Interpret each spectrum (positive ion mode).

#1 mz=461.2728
strong (>30%): 461.272 [C21H42NaO9+ precursor]
medium (5-30%): 389.251 [C18H38NaO7+ (C3H4O2 lost)] 391.232 431.263 [C20H40NaO8+ (CH2O lost)] 432.266
weak (<5%): 69.070 [C5H9+] 156.997 168.997 172.952 195.013 225.060 239.076 279.107 [C9H20NaO8+] 359.027 371.241 [C18H36NaO6+ (C3H6O3 lost)] 385.222 399.238 403.231 [C18H36NaO8+ (C3H6O lost)]
Assignment: Best ion formula, uncertain: C21H42NaO9+. A better scan would help confirm this. (p = 0.80). RT = 2167 s

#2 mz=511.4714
strong (>30%): 59.050 [C3H7O+] 71.086 [C5H11+] 89.060 90.977 104.107 469.270
medium (5-30%): 57.071 [C4H9+] 69.071 [C5H9+] 85.102 [C6H13+] 86.097 87.045 [C4H7O2+] 101.060 [C5H9O2+] 105.111 133.086 176.992 184.073 211.045 474.286
Assignment: Best ion formula, uncertain: C32H63O4+. (p = 0.58). RT = 2168 s

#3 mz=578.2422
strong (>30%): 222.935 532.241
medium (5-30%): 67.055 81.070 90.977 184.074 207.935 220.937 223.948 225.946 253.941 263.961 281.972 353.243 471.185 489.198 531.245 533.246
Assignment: By mass alone: 81.070 C6H9+, 67.055 C5H7+. Candidate ion formulas, none certain: C24H45NNaO9S2+ (score 0.09, explains 88%). RT = 2187 s

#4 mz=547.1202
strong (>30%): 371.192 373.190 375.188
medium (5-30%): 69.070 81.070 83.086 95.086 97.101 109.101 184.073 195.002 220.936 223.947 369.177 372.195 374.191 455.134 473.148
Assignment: By mass alone: 109.101 C8H13+, 97.101 C7H13+, 95.086 C7H11+, 83.086 C6H11+, 81.070 C6H9+, 69.070 C5H9+. RT = 2189 s

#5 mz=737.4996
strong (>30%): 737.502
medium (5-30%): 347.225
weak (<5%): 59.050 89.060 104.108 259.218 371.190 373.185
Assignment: By mass alone: 104.108 C5H14NO+, 89.060 C4H9O2+. RT = 2189 s

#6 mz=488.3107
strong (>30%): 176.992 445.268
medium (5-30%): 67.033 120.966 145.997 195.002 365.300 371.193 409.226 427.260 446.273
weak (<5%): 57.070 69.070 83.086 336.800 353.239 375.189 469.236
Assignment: Ion formula C23H48NNaO6P+; adduct and structure open. RT = 2189 s

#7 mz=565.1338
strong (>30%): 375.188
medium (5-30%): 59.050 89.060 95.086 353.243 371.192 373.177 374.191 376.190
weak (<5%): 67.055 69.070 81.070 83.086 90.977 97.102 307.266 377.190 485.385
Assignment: By mass alone: 95.086 C7H11+, 89.060 C4H9O2+. RT = 2196 s

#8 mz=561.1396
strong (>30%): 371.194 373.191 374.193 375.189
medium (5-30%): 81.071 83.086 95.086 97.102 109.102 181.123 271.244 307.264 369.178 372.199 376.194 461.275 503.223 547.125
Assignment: By mass alone: 109.102 C8H13+, 97.102 C7H13+, 95.086 C7H11+. RT = 2201 s

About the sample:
Organism: Bathymodiolus puteoserpentis
Instrument: Q Exactive
Preparation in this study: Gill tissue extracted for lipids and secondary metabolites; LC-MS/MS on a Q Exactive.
Sample: material: gill tissue
Data set: Bathymodiolus comp
